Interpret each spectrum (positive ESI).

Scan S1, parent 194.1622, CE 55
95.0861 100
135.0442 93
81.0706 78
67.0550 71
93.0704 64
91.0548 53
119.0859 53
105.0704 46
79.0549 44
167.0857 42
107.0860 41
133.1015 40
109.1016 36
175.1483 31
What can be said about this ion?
No confident match or formula. The spectrum may be mixed. Eluted at 884 s.

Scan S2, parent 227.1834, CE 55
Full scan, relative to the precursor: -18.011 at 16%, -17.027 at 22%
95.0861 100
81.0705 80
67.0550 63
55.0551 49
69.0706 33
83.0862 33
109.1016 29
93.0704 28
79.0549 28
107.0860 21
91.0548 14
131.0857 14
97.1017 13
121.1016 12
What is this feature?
The ion is C13H24NO2+. What was isolated is the M+1 isotope of that ion. Eluted at 885 s.

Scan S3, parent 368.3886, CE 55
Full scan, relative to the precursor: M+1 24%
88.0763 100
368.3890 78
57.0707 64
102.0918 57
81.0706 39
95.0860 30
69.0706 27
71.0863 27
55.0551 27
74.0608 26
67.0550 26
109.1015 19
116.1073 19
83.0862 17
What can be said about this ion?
[M+H]+ of C24H49NO; a weak lead is tetracosanamide, CCCCCCCCCCCCCCCCCCCCCCCC(N)=O or something close to it. Eluted at 885 s.
Ranked candidates for C24H49NO [M+H]+: tetracosanamide, CCCCCCCCCCCCCCCCCCCCCCCC(N)=O (38%); something else (62%)
Assigned peaks: 368.3890 C24H50NO+ precursor; 116.1073 C6H14NO+; 109.1015 C8H13+; 102.0918 C5H12NO+; 95.0860 C7H11+; 88.0763 C4H10NO+; 83.0862 C6H11+; 81.0706 C6H9+; 74.0608 C3H8NO+; 71.0863 C5H11+; 69.0706 C5H9+; 67.0550 C5H7+; 57.0707 C4H9+; 55.0551 C4H7+

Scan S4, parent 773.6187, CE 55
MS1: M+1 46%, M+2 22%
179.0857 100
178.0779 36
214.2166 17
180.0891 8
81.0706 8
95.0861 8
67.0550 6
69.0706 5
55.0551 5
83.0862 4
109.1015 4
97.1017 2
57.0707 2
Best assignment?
By mass alone: 95.0861 C7H11+, 81.0706 C6H9+, 69.0706 C5H9+, 67.0550 C5H7+. Eluted at 887 s.

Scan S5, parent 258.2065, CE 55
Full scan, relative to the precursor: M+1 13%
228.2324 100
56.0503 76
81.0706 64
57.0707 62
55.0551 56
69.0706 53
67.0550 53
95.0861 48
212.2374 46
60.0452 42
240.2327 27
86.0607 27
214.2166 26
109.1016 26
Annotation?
C14H28NO3+; most likely C14H27NO3 as [M+H]+. No structure assigned. Eluted at 888 s.
Assigned peaks: 214.2166 C13H28NO+ (loss of CO2); 109.1016 C8H13+ (loss of C6H15NO3); 95.0861 C7H11+ (loss of C7H17NO3); 86.0607 C4H8NO+ (loss of C10H20O2); 81.0706 C6H9+ (loss of C8H19NO3); 69.0706 C5H9+ (loss of C9H19NO3); 67.0550 C5H7+ (loss of C9H21NO3); 60.0452 C2H6NO+ (loss of C12H22O2); 57.0707 C4H9+; 56.0503 C3H6N+; 55.0551 C4H7+

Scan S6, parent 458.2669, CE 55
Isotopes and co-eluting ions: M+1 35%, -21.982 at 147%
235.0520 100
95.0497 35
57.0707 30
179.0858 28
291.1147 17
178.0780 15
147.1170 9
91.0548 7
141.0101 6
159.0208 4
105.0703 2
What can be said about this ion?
C28H37NNaO3+; most likely C28H37NO3 as [M+Na]+. No structure assigned. Another ion of the same compound would help confirm this. Eluted at 888 s.
Assigned peaks: 179.0858 C14H11+; 178.0780 C14H10+•; 147.1170 C11H15+; 95.0497 C6H7O+; 91.0548 C7H7+; 57.0707 C4H9+

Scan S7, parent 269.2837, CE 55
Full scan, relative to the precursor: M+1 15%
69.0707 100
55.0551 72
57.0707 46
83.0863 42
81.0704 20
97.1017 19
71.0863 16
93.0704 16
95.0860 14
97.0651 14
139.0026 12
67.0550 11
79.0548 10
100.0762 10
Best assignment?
C18H37O+; most likely C18H36O as [M+H]+. No structure assigned. Eluted at 889 s.
Assigned peaks: 97.1017 C7H13+ (loss of C11H24O); 95.0860 C7H11+ (loss of C11H26O); 83.0863 C6H11+ (loss of C12H26O); 81.0704 C6H9+ (loss of C12H28O); 71.0863 C5H11+ (loss of C13H26O); 69.0707 C5H9+; 67.0550 C5H7+; 57.0707 C4H9+; 55.0551 C4H7+

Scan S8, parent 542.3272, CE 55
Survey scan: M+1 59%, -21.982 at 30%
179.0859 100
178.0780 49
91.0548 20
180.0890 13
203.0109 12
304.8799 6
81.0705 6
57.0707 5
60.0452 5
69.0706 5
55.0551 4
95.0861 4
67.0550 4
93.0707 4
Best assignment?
Tentative composition C35H44NO4+. Eluted at 889 s.
Assigned peaks: 179.0859 C14H11+; 178.0780 C14H10+•; 95.0861 C7H11+; 91.0548 C7H7+; 81.0705 C6H9+; 69.0706 C5H9+; 60.0452 C2H6NO+; 57.0707 C4H9+; 55.0551 C4H7+

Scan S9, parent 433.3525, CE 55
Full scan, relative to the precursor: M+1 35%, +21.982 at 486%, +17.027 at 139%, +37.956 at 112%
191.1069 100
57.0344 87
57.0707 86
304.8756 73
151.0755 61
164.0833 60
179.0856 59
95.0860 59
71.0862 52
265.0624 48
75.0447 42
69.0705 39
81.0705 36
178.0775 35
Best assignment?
Tentative composition C24H49O6+. Eluted at 889 s.
Ranked candidates for C24H48O6 [M+H]+: 3-(2,3-Dihydroxypropoxy)-2-hydroxypropyl stearate, CCCCCCCCCCCCCCCCCC(=O)OCC(O)COCC(O)CO (31%); [2-(2,3-dihydroxypropoxy)-3-hydroxypropyl] octadecanoate, CCCCCCCCCCCCCCCCCC(=O)OCC(CO)OCC(O)CO (14%); something else (55%)
Assigned peaks: 191.1069 C12H15O2+; 164.0833 C10H12O2+•; 151.0755 C9H11O2+; 95.0860 C7H11+; 81.0705 C6H9+; 75.0447 C3H7O2+; 71.0862 C5H11+; 69.0705 C5H9+; 57.0707 C4H9+; 57.0344 C3H5O+

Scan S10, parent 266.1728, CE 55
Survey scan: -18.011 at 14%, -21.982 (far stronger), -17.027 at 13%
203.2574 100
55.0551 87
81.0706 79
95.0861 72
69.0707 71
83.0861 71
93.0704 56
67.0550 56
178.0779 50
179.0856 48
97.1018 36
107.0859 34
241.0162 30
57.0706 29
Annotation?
The ion is C13H25NNaO3+. Another ion of the same compound would help confirm this. Eluted at 890 s.
Assigned peaks: 107.0859 C8H11+ (loss of C5H14NNaO3); 97.1018 C7H13+ (loss of C6H12NNaO3); 95.0861 C7H11+ (loss of C6H14NNaO3); 93.0704 C7H9+ (loss of C6H16NNaO3); 83.0861 C6H11+ (loss of C7H14NNaO3); 81.0706 C6H9+ (loss of C7H16NNaO3); 69.0707 C5H9+ (loss of C8H16NNaO3); 67.0550 C5H7+ (loss of C8H18NNaO3); 57.0706 C4H9+; 55.0551 C4H7+

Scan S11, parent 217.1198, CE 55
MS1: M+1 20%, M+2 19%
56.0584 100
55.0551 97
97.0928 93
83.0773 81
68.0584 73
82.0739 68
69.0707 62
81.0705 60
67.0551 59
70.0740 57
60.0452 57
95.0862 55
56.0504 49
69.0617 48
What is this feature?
Tentative composition C10H13N6+. This scan alone may not settle the call. Some main peaks are unassigned, so the spectrum may be mixed. Eluted at 891 s.

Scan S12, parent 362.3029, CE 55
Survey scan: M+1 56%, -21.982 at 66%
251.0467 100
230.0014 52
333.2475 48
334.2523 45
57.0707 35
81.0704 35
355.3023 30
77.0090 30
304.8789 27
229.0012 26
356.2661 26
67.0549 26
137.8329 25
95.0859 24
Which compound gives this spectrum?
By mass alone: 95.0859 C7H11+, 81.0704 C6H9+, 67.0549 C5H7+. Eluted at 891 s.

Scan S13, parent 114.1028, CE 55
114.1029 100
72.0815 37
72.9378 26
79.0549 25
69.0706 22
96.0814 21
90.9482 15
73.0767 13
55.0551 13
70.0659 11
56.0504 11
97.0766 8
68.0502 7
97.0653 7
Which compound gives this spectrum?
The ion is C5H12N3+. The spectrum may be mixed. Eluted at 891 s.

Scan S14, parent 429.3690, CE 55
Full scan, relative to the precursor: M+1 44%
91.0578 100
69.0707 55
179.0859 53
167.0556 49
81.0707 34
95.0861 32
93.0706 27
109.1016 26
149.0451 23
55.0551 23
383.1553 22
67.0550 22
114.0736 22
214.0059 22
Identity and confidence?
By mass alone: 149.0451 C5H9O5+, 109.1016 C8H13+, 95.0861 C7H11+, 93.0706 C7H9+, 81.0707 C6H9+, 69.0707 C5H9+, 67.0550 C5H7+. Eluted at 892 s.

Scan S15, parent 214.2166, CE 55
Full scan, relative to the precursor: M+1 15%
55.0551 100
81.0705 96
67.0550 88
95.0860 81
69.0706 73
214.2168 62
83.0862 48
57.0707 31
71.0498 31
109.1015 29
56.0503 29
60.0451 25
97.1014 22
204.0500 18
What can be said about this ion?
C13H28NO+; most likely C13H27NO as [M+H]+. No structure assigned. Eluted at 892 s.
Ranked candidates for C13H27NO [M+H]+: 2-aminotridecanal, CCCCCCCCCCCC(N)C=O (25%); 1-aminotridecan-2-one, CCCCCCCCCCCC(=O)CN (5%); something else (70%)
Assigned peaks: 214.2168 C13H28NO+ precursor; 109.1015 C8H13+ (loss of C5H15NO); 97.1014 C7H13+ (loss of C6H15NO); 95.0860 C7H11+ (loss of C6H17NO); 83.0862 C6H11+ (loss of C7H17NO); 81.0705 C6H9+ (loss of C7H19NO); 71.0498 C4H7O+ (loss of C9H21N); 69.0706 C5H9+ (loss of C8H19NO); 67.0550 C5H7+ (loss of C8H21NO); 60.0451 C2H6NO+ (loss of C11H22); 57.0707 C4H9+ (loss of C9H19NO); 56.0503 C3H6N+ (loss of C10H22O); 55.0551 C4H7+ (loss of C9H21NO)

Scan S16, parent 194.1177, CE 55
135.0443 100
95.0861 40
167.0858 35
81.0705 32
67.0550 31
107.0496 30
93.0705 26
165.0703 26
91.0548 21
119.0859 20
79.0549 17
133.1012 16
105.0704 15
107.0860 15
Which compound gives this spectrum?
Tentatively (4-carboxyphenyl)methyl-trimethylazanium, C[N+](C)(C)Cc1ccc(C(=O)O)cc1 (C11H16NO2, [M]+). The spectrum may be mixed. Eluted at 894 s.
Ranked candidates for C11H16NO2 [M]+: (4-carboxyphenyl)methyl-trimethylazanium, C[N+](C)(C)Cc1ccc(C(=O)O)cc1 (65%); something else (35%)
Assigned peaks: 135.0443 C8H7O2+ (loss of C3H9N); 133.1012 C10H13+ (loss of CH3NO2); 119.0859 C9H11+ (loss of C2H5NO2); 107.0860 C8H11+ (loss of C3H5NO2); 107.0496 C7H7O+ (loss of C4H9NO); 105.0704 C8H9+ (loss of C3H7NO2); 95.0861 C7H11+ (loss of C4H5NO2); 93.0705 C7H9+ (loss of C4H7NO2); 91.0548 C7H7+ (loss of C4H9NO2); 81.0705 C6H9+ (loss of C5H7NO2); 79.0549 C6H7+ (loss of C5H9NO2); 67.0550 C5H7+ (loss of C6H9NO2)

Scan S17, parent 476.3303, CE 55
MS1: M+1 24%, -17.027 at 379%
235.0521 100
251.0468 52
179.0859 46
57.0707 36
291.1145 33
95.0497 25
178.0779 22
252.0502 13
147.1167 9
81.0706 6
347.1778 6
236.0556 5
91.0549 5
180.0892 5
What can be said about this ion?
By mass alone: 95.0497 C6H7O+, 81.0706 C6H9+. Eluted at 894 s.

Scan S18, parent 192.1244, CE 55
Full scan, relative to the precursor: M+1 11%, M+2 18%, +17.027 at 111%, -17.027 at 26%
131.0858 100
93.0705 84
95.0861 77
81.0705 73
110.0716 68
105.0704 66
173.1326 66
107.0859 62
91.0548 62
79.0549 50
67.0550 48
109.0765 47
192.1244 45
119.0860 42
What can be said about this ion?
The ion is C9H14N5+. Another ion of the same compound would help confirm this. Eluted at 895 s.
Assigned peaks: 192.1244 C9H14N5+ precursor; 110.0716 C5H8N3+ (loss of C4H6N2); 109.0765 C6H9N2+ (loss of C3H5N3); 81.0705 C6H9+ (loss of C3H5N5); 79.0549 C6H7+ (loss of C3H7N5); 67.0550 C5H7+ (loss of C4H7N5)

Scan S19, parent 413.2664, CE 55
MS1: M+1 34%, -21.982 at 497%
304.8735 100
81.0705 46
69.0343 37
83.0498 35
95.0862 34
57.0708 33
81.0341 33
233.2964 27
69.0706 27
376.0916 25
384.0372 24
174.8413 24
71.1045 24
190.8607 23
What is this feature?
Tentative composition C24H38NaO4+. This scan alone may not settle the call. Some main peaks are unassigned, so the spectrum may be mixed. Eluted at 896 s.

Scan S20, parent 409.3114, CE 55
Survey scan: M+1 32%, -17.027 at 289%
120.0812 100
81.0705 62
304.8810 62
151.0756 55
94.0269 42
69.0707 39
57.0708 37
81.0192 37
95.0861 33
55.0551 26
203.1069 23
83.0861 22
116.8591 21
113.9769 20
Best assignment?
By mass alone: 120.0812 C8H10N+, 95.0861 C7H11+, 83.0861 C6H11+, 81.0705 C6H9+, 69.0707 C5H9+. Eluted at 896 s.

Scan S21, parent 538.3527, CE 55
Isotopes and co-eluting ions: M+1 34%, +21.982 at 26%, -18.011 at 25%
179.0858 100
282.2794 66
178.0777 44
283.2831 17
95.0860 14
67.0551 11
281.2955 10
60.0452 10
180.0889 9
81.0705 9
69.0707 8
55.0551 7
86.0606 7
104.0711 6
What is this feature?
By mass alone: 104.0711 C4H10NO2+, 95.0860 C7H11+, 86.0606 C4H8NO+, 81.0705 C6H9+, 69.0707 C5H9+. Eluted at 896 s.

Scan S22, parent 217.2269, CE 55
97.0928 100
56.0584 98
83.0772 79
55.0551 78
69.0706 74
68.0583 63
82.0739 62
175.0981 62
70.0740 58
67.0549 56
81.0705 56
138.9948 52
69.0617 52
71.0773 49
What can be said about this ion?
Unassigned. The spectrum may be mixed. Eluted at 896 s.

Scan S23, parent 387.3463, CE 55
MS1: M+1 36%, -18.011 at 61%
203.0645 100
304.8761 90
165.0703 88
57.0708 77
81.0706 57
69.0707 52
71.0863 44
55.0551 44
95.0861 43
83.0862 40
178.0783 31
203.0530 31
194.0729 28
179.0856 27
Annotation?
By mass alone: 95.0861 C7H11+, 83.0862 C6H11+, 81.0706 C6H9+, 71.0863 C5H11+. Eluted at 896 s.

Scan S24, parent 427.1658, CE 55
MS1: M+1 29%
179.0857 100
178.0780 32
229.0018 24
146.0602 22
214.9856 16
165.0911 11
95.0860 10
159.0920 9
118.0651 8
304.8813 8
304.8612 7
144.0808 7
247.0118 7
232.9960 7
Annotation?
[M+H]+ of C26H22N2O4; a weak lead is O=C(NC(Cc1c[nH]c2ccccc12)C(=O)O)OCC1c2ccccc2-c2ccccc21 or something close to it. Eluted at 896 s.
Ranked candidates for C26H22N2O4 [M+H]+: O=C(NC(Cc1c[nH]c2ccccc12)C(=O)O)OCC1c2ccccc2-c2ccccc21 (22%); O=C(NC(Cc1cccc2[nH]ccc12)C(=O)O)OCC1c2ccccc2-c2ccccc21 (4%); NC(Cc1cn(C(=O)OCC2c3ccccc3-c3ccccc32)c2ccccc12)C(=O)O (3%); something else (71%)
Assigned peaks: 179.0857 C14H11+; 178.0780 C14H10+•; 165.0911 C10H13O2+; 159.0920 C10H11N2+; 146.0602 C9H8NO+; 144.0808 C10H10N+; 118.0651 C8H8N+; 95.0860 C7H11+

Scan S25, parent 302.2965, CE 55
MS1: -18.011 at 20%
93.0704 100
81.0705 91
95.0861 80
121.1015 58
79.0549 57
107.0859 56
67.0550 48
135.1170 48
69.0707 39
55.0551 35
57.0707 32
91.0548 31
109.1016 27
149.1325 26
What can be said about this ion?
By mass alone: 95.0861 C7H11+, 93.0704 C7H9+, 91.0548 C7H7+, 81.0705 C6H9+, 79.0549 C6H7+, 67.0550 C5H7+. Eluted at 897 s.

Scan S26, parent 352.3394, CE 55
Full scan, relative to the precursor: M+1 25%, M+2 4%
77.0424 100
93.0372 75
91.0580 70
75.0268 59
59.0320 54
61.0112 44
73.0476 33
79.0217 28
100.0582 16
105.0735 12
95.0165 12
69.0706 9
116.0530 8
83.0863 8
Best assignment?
By mass alone: 83.0863 C6H11+, 69.0706 C5H9+. Eluted at 899 s.

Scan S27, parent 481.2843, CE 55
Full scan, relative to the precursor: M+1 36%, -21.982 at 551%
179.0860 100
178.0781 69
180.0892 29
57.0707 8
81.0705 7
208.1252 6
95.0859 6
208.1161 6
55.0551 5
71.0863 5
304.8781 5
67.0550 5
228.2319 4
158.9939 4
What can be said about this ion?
By mass alone: 95.0859 C7H11+, 81.0705 C6H9+. Eluted at 899 s.

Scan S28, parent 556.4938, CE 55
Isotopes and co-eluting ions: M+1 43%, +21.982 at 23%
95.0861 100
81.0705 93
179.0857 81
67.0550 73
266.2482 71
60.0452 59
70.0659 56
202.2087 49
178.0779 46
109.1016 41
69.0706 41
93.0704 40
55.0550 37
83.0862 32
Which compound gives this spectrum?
C33H66NO5+; most likely C33H65NO5 as [M+H]+. No structure assigned. Eluted at 900 s.
Assigned peaks: 266.2482 C17H32NO+; 109.1016 C8H13+; 95.0861 C7H11+; 93.0704 C7H9+; 83.0862 C6H11+; 81.0705 C6H9+; 70.0659 C4H8N+; 69.0706 C5H9+; 67.0550 C5H7+; 60.0452 C2H6NO+; 55.0550 C4H7+

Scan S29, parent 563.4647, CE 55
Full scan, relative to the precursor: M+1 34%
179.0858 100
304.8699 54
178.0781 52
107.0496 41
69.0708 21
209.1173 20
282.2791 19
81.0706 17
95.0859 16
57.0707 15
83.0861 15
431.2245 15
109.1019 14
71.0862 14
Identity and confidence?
By mass alone: 109.1019 C8H13+, 107.0496 C7H7O+, 95.0859 C7H11+, 83.0861 C6H11+, 81.0706 C6H9+, 71.0862 C5H11+. Eluted at 900 s.

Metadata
Sample origin: Bacteroides fragilis
Instrument: Thermo Q-Exactive HF
Study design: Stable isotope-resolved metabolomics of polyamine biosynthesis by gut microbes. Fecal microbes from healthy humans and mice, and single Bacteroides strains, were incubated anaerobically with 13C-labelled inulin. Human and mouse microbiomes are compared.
Sample: material: microbial cells; treatment: 13C-labelled inulin tracer; method: Fmoc-derivatization-LC-HRMS; time: 24 h; strain: ATCC 25285
Title: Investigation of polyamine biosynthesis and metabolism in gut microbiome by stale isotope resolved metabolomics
